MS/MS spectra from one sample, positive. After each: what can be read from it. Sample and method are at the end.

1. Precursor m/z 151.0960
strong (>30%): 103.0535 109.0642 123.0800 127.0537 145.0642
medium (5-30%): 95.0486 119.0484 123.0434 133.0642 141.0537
Ion formula C6H15O4+; adduct and structure open. This scan alone may not settle the call. Observed at 4.8 min.

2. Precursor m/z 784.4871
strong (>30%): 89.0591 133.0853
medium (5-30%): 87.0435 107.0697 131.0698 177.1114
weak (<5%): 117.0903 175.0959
[M+NH4]+ of C34H70O18, probably HO-PEG17-OH, OCCOCCOCCOCCOCCOCCOCCOCCOCCOCCOCCOCCOCCOCCOCCOCCOCCO. Class: Organooxygen compounds. Confidence 0.87. Observed at 4.6 min.
Peak formulas, by exact mass: 87.0435 C4H7O2+; 89.0591 C4H9O2+ from *CCOCCO; 107.0697 C4H11O3+ from *OCCOCCO; 131.0698 C6H11O3+; 133.0853 C6H13O3+ from *CCOCCOCCO; 177.1114 C8H17O4+ from *CCOCCOCCOCCO
Structure candidates for C34H70O18 [M+NH4]+, most likely first: HO-PEG17-OH, OCCOCCOCCOCCOCCOCCOCCOCCOCCOCCOCCOCCOCCOCCOCCOCCOCCO (0.87); not listed (0.13)

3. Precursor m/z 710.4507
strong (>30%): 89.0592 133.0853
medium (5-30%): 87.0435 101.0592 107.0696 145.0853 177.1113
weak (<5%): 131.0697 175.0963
Ion C31H68NO16+, likely [M+NH4]+ of C31H64O16; structure open. Class: Organooxygen compounds. Confidence 0.84. Observed at 4.1 min.
Peak formulas, by exact mass: 87.0435 C4H7O2+; 89.0592 C4H9O2+; 101.0592 C5H9O2+; 107.0696 C4H11O3+; 131.0697 C6H11O3+; 133.0853 C6H13O3+; 145.0853 C7H13O3+; 177.1113 C8H17O4+
Structure candidates for C31H64O16 [M+NH4]+, most likely first: COCCOCCOCCOCCOCCOCCOCCOCCOCCOCCOCCOCCOCCOCCOCCO (0.15); OCCOCCOCCOCCOCCOCCOCCCOCCOCCOCCOCCOCCOCCOCCOCCO (in silico) (0.03); CC(COCCOCCOCCOCCOCCOCCOCCO)OCCOCCOCCOCCOCCOCCOCCO (in silico) (0.03); OCCOCCOCCOCCOCCOCCOCCOCCCOCCOCCOCCOCCOCCOCCOCCO (in silico) (0.03); not listed (0.76)

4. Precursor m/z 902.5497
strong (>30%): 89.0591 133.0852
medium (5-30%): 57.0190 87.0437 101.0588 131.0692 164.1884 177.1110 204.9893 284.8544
Tentative composition C39H84NO21+. Confidence 0.61. Observed at 4.6 min.
Peak formulas, by exact mass: 87.0437 C4H7O2+; 89.0591 C4H9O2+; 101.0588 C5H9O2+; 131.0692 C6H11O3+; 133.0852 C6H13O3+; 177.1110 C8H17O4+

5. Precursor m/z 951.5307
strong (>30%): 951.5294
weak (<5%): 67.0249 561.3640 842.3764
Tentative composition C41H84NaO22+. This ion alone may not settle the call. Observed at 4.7 min.

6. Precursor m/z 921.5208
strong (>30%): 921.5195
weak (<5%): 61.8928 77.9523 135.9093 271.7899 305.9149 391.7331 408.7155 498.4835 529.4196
Tentative composition C40H82NaO21+. This scan alone may not settle the call. Observed at 4.9 min.

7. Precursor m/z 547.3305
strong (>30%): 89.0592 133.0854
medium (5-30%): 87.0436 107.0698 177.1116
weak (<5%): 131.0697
[M+H]+ of C24H50O13, probably dodecaethylene glycol, OCCOCCOCCOCCOCCOCCOCCOCCOCCOCCOCCOCCO. Class: Organooxygen compounds. Confidence 0.84. Observed at 4.0 min.
Peak formulas, by exact mass: 87.0436 C4H7O2+; 89.0592 C4H9O2+ from *CCOCCO; 107.0698 C4H11O3+ from *OCCOCCO; 131.0697 C6H11O3+; 133.0854 C6H13O3+ from *CCOCCOCCO; 177.1116 C8H17O4+ from *CCOCCOCCOCCO
Structure candidates for C24H50O13 [M+H]+, most likely first: dodecaethylene glycol, OCCOCCOCCOCCOCCOCCOCCOCCOCCOCCOCCOCCO (0.84); not listed (0.16)

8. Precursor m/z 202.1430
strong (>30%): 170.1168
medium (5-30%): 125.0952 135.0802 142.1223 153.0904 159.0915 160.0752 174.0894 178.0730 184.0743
Tentative composition C10H20NO3+. Confidence 0.51. Observed at 4.9 min.
Peak formulas, by exact mass: 125.0952 C8H13O+ (loss of C2H7NO2); 135.0802 C9H11O+ (loss of CH9NO2); 142.1223 C8H16NO+ (loss of C2H4O2); 153.0904 C9H13O2+ (loss of CH7NO); 170.1168 C9H16NO2+ (loss of CH4O)

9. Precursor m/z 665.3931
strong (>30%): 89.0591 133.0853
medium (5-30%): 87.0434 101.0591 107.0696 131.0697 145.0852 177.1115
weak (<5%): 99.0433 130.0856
Tentative composition C29H61O16+. Confidence 0.56. Observed at 4.1 min.
Peak formulas, by exact mass: 87.0434 C4H7O2+; 89.0591 C4H9O2+; 101.0591 C5H9O2+; 107.0696 C4H11O3+; 131.0697 C6H11O3+; 133.0853 C6H13O3+; 145.0852 C7H13O3+; 177.1115 C8H17O4+
Structure candidates for C29H60O16 [M+H]+, most likely first: OCCOCCOCCOCCOCCOCCOCCOCC(O)COCCOCCOCCOCCOCCOCCO (in silico) (0.05); OCCOCCOCCOCCOCCOCCOCCOCCOCCOCCOCCOCCOCCOCC(O)CO (in silico) (0.03); OCCOCCOCCOCCOCCOCCOCCOCOCCOCCOCCOCCOCCOCCOCCO (in silico) (0.03); not listed (0.89)

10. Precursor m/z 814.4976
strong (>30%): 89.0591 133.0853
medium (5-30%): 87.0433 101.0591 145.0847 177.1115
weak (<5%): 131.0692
Ion C35H76NO19+, likely [M+NH4]+ of C35H72O19; structure open. Confidence 0.90. Observed at 4.4 min.
Peak formulas, by exact mass: 87.0433 C4H7O2+; 89.0591 C4H9O2+; 101.0591 C5H9O2+; 131.0692 C6H11O3+; 133.0853 C6H13O3+; 145.0847 C7H13O3+; 177.1115 C8H17O4+
Structure candidates for C35H72O19 [M+NH4]+, most likely first: OCCOCCOCCOCCOCCOCCOCCOCCOCCOCCOCCOCCOCCOCCOCCOCCOCC(O)CO (in silico) (0.08); OCCOCCOCCOCCOCC(COCCOCCOCCO)(COCCOCCOCCOCCO)COCCOCCOCCOCCO (0.05); not listed (0.87)

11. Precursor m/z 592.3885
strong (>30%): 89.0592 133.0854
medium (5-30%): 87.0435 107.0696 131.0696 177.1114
Ion C26H58NO13+, likely [M+NH4]+ of C26H54O13; structure open. Class: Organooxygen compounds. Confidence 0.77. Observed at 4.0 min.
Peak formulas, by exact mass: 87.0435 C4H7O2+; 89.0592 C4H9O2+; 107.0696 C4H11O3+; 131.0696 C6H11O3+; 133.0854 C6H13O3+; 177.1114 C8H17O4+
Structure candidates for C26H54O13 [M+NH4]+, most likely first: CCOCCOCCOCCOCCOCCOCCOCCOCCOCCOCCOCCOCCO (0.43); OCCOCCOCCOCCOCCOCCCCOCCOCCOCCOCCOCCOCCO (0.05); not listed (0.52)

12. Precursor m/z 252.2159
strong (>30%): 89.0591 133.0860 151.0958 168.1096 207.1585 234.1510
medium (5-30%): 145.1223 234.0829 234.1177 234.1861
Ion C12H30NO4+, likely [M+NH4]+ of C12H26O4; structure open. Observed at 4.8 min.

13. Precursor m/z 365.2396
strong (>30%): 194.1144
Tentative composition C18H34N2NaO4+. Confidence 0.72. Observed at 5.2 min.
Peak formulas, by exact mass: 194.1144 C9H17NNaO2+ (loss of C9H17NO2)

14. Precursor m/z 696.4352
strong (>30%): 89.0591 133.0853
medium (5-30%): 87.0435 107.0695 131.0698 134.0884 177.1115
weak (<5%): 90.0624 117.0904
[M+NH4]+ of C30H62O16, probably HO-PEG15-OH, OCCOCCOCCOCCOCCOCCOCCOCCOCCOCCOCCOCCOCCOCCOCCO. Class: Organooxygen compounds. Confidence 0.89. Observed at 4.4 min.
Peak formulas, by exact mass: 87.0435 C4H7O2+; 89.0591 C4H9O2+ from *CCOCCO; 107.0695 C4H11O3+ from *OCCOCCO; 131.0698 C6H11O3+; 133.0853 C6H13O3+ from *CCOCCOCCO; 177.1115 C8H17O4+ from *CCOCCOCCOCCO
Structure candidates for C30H62O16 [M+NH4]+, most likely first: HO-PEG15-OH, OCCOCCOCCOCCOCCOCCOCCOCCOCCOCCOCCOCCOCCOCCOCCO (0.89); not listed (0.11)

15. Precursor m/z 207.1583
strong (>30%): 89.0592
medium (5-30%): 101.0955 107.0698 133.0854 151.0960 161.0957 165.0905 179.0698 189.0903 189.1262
Tentatively Triethylene glycol monobutyl ether, CCCCOCCOCCOCCO (C10H22O4, [M+H]+). Class: Organooxygen compounds. Confidence 0.64. Observed at 4.8 min.
Peak formulas, by exact mass: 89.0592 C4H9O2+ (loss of C6H14O2); 101.0955 C6H13O+ (loss of C4H10O3); 107.0698 C4H11O3+ (loss of C6H12O); 133.0854 C6H13O3+ (loss of C4H10O); 151.0960 C6H15O4+ (loss of C4H8)
Structure candidates for C10H22O4 [M+H]+, most likely first: Triethylene glycol monobutyl ether, CCCCOCCOCCOCCO (0.64); not listed (0.36)

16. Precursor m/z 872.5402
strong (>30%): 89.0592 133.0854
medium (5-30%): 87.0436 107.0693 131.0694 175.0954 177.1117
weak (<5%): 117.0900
[M+NH4]+ of C38H78O20, probably OCCOCCOCCOCCOCCOCCOCCOCCOCCOCCOCCOCCOCCOCCOCCOCCOCCOCCOCCO. Class: Organooxygen compounds. Confidence 0.73. Observed at 4.9 min.
Peak formulas, by exact mass: 87.0436 C4H7O2+; 89.0592 C4H9O2+ from *CCOCCO; 107.0693 C4H11O3+ from *OCCOCCO; 117.0900 C6H13O2+; 131.0694 C6H11O3+; 133.0854 C6H13O3+ from *CCOCCOCCO; 175.0954 C8H15O4+; 177.1117 C8H17O4+ from *CCOCCOCCOCCO
Structure candidates for C38H78O20 [M+NH4]+, most likely first: OCCOCCOCCOCCOCCOCCOCCOCCOCCOCCOCCOCCOCCOCCOCCOCCOCCOCCOCCO (0.73); not listed (0.27)

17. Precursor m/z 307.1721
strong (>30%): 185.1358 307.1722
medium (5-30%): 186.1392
Tentative formulas, best first: C18H27O2S+ 0.65. The first would be C18H26O2S as [M+H]+. Observed at 4.3 min.

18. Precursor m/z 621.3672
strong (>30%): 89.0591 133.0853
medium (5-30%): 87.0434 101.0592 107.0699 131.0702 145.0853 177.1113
Tentative composition C27H57O15+. Confidence 0.89. Observed at 3.9 min.
Peak formulas, by exact mass: 87.0434 C4H7O2+; 89.0591 C4H9O2+; 101.0592 C5H9O2+; 107.0699 C4H11O3+; 131.0702 C6H11O3+; 133.0853 C6H13O3+; 145.0853 C7H13O3+; 177.1113 C8H17O4+

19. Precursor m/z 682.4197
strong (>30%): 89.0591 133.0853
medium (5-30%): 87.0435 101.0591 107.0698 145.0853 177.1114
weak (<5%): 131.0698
Ion C29H64NO16+, likely [M+NH4]+ of C29H60O16; structure open. Confidence 0.79. Observed at 4.0 min.
Peak formulas, by exact mass: 87.0435 C4H7O2+; 89.0591 C4H9O2+; 101.0591 C5H9O2+; 107.0698 C4H11O3+; 131.0698 C6H11O3+; 133.0853 C6H13O3+; 145.0853 C7H13O3+; 177.1114 C8H17O4+
Structure candidates for C29H60O16 [M+NH4]+, most likely first: OCCOCCOCCOCCOCCOCCOCCOCC(O)COCCOCCOCCOCCOCCOCCO (in silico) (0.09); COC(O)COCCOCCOCCOCCOCCOCCOCCOCCOCCOCCOCCOCCOCCO (0.05); OCCOCCOCCOCCOCCOCCOCC(O)CC(O)COCCOCCOCCOCCOCCOCCO (in silico) (0.03); not listed (0.83)

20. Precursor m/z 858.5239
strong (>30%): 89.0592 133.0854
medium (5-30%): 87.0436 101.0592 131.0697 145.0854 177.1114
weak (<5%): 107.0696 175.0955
Tentative composition C37H80NO20+. Confidence 0.69. Observed at 4.5 min.
Peak formulas, by exact mass: 87.0436 C4H7O2+; 89.0592 C4H9O2+; 101.0592 C5H9O2+; 107.0696 C4H11O3+; 131.0697 C6H11O3+; 133.0854 C6H13O3+; 145.0854 C7H13O3+; 177.1114 C8H17O4+

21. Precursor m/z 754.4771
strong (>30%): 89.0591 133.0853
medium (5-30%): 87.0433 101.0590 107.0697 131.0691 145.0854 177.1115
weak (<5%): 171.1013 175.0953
Tentatively OCCCOCCOCCOCCOCCOCCOCCOCCOCCOCCOCCOCCOCCOCCOCCOCCO or a related isomer (C33H68O17, [M+NH4]+). Confidence 0.51. Observed at 4.2 min.
Peak formulas, by exact mass: 87.0433 C4H7O2+; 89.0591 C4H9O2+; 101.0590 C5H9O2+; 107.0697 C4H11O3+; 131.0691 C6H11O3+; 133.0853 C6H13O3+; 145.0854 C7H13O3+; 177.1115 C8H17O4+
Structure candidates for C33H68O17 [M+NH4]+, most likely first: COCCOCCOCCOCCOCCOCCOCCOCCOCCOCCOCCOCCOCCOCCOCCOCCO (0.30); OCCCOCCOCCOCCOCCOCCOCCOCCOCCOCCOCCOCCOCCOCCOCCOCCO (0.04); not listed (0.66)

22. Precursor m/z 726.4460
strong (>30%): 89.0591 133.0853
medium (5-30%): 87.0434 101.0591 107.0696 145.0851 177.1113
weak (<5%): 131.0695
Ion C31H68NO17+, likely [M+NH4]+ of C31H64O17; structure open. Class: Glycerolipids. Confidence 0.81. Observed at 4.2 min.
Peak formulas, by exact mass: 87.0434 C4H7O2+; 89.0591 C4H9O2+; 101.0591 C5H9O2+; 107.0696 C4H11O3+; 131.0695 C6H11O3+; 133.0853 C6H13O3+; 145.0851 C7H13O3+; 177.1113 C8H17O4+
Structure candidates for C31H64O17 [M+NH4]+, most likely first: OCCOCCOCCOCCOCCOCCOCCOCC(O)COCCOCCOCCOCCOCCOCCOCCO (in silico) (0.07); OCCOCCOCCOCCOCCOCCOCCOCCOCC(O)COCCOCCOCCOCCOCCOCCO (in silico) (0.03); not listed (0.90)

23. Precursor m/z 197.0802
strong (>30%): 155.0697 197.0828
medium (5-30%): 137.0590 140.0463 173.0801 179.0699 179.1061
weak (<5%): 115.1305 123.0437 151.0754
Tentatively 3',5'-Dimethoxy-4'-hydroxyacetophenone, COc1cc(C(C)=O)cc(OC)c1O (C10H12O4, [M+H]+). Class: Organooxygen compounds. Confidence 0.53. Observed at 4.1 min.
Peak formulas, by exact mass: 123.0437 C7H7O2+ (loss of C3H6O2); 137.0590 C8H9O2+ (loss of C2H4O2); 140.0463 C7H8O3+•; 151.0754 C9H11O2+ (loss of CH2O2); 155.0697 C8H11O3+ (loss of C2H2O); 179.0699 C10H11O3+ (loss of H2O)
Structure candidates for C10H12O4 [M+H]+, most likely first: 3',5'-Dimethoxy-4'-hydroxyacetophenone, COc1cc(C(C)=O)cc(OC)c1O (0.53); 1-(3-hydroxy-4,5-dimethoxyphenyl)ethanone, COc1cc(C(C)=O)cc(O)c1OC (0.03); not listed (0.44)

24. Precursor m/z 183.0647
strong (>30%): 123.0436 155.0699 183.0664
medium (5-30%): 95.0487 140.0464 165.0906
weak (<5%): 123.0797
[M+H]+ of C9H10O4, probably Syringaldehyde, COc1cc(C=O)cc(OC)c1O. Class: Phenols. Confidence 0.71. Observed at 3.8 min.
Peak formulas, by exact mass: 95.0487 C6H7O+ (loss of C3H4O3); 123.0436 C7H7O2+ (loss of C2H4O2); 140.0464 C7H8O3+•; 155.0699 C8H11O3+ (loss of CO); 183.0664 C9H11O4+ precursor
Structure candidates for C9H10O4 [M+H]+, most likely first: Syringaldehyde, COc1cc(C=O)cc(OC)c1O (0.71); not listed (0.29)

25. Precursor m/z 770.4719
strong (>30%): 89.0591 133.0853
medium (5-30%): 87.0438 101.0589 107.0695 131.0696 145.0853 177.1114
Ion C33H72NO18+, likely [M+NH4]+ of C33H68O18; structure open. Confidence 0.89. Observed at 4.3 min.
Peak formulas, by exact mass: 87.0438 C4H7O2+; 89.0591 C4H9O2+; 101.0589 C5H9O2+; 107.0695 C4H11O3+; 131.0696 C6H11O3+; 133.0853 C6H13O3+; 145.0853 C7H13O3+; 177.1114 C8H17O4+
Structure candidates for C33H68O18 [M+NH4]+, most likely first: OCCOCCOCCOCCOCCOCC(COCCOCCOCCOCCOCCO)OCCOCCOCCOCCOCCO (0.13); not listed (0.87)

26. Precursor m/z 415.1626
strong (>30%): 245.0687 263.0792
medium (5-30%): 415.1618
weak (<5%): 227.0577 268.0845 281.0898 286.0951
Reads as metal adduct ion. Confidence 0.54. Observed at 4.6 min.

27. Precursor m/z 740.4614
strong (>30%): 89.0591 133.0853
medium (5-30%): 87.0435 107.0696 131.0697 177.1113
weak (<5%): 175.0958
[M+NH4]+ of C32H66O17, probably HO-PEG16-OH, OCCOCCOCCOCCOCCOCCOCCOCCOCCOCCOCCOCCOCCOCCOCCOCCO. Class: Organooxygen compounds. Confidence 0.84. Observed at 4.5 min.
Peak formulas, by exact mass: 87.0435 C4H7O2+; 89.0591 C4H9O2+ from *CCOCCO; 107.0696 C4H11O3+ from *OCCOCCO; 131.0697 C6H11O3+; 133.0853 C6H13O3+ from *CCOCCOCCO; 175.0958 C8H15O4+; 177.1113 C8H17O4+ from *CCOCCOCCOCCO
Structure candidates for C32H66O17 [M+NH4]+, most likely first: HO-PEG16-OH, OCCOCCOCCOCCOCCOCCOCCOCCOCCOCCOCCOCCOCCOCCOCCOCCO (0.84); not listed (0.16)

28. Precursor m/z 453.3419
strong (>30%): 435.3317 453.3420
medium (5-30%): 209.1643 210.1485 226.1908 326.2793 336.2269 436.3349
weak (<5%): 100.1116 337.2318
Tentatively O=C1CCCCC(=O)NCCCCCCNC(=O)CCCCC(=O)NCCCCCCN1 (C24H44N4O4, [M+H]+). Class: Lactams. Confidence 0.65. Observed at 4.1 min.
Peak formulas, by exact mass: 100.1116 C6H14N+; 209.1643 C12H21N2O+; 210.1485 C12H20NO2+; 226.1908 C12H24N3O+; 326.2793 C18H36N3O2+ (loss of C6H9NO2); 336.2269 C18H30N3O3+ (loss of C6H15NO); 435.3317 C24H43N4O3+ (loss of H2O); 453.3420 C24H45N4O4+ precursor
Structure candidates for C24H44N4O4 [M+H]+, most likely first: O=C1CCCCC(=O)NCCCCCCNC(=O)CCCCC(=O)NCCCCCCN1 (0.65); O=C1CCCCCNC(=O)CCCCCNC(=O)CCCCCNC(=O)CCCCCN1 (0.08); not listed (0.27)

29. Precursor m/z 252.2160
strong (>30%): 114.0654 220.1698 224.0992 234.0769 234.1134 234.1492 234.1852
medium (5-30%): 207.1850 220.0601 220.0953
Tentative composition C12H30NO4+. This scan alone may not settle the call. Observed at 4.2 min.

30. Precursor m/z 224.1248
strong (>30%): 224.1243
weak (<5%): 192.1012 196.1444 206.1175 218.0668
Ion formula C10H19NNaO3+; adduct and structure open. This ion alone may not settle the call. Observed at 4.9 min.

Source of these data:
Source given for the study: environmental samples
Instrument: LTQ Orbitrap Elite
Material: sea spray aerosol on filter
Data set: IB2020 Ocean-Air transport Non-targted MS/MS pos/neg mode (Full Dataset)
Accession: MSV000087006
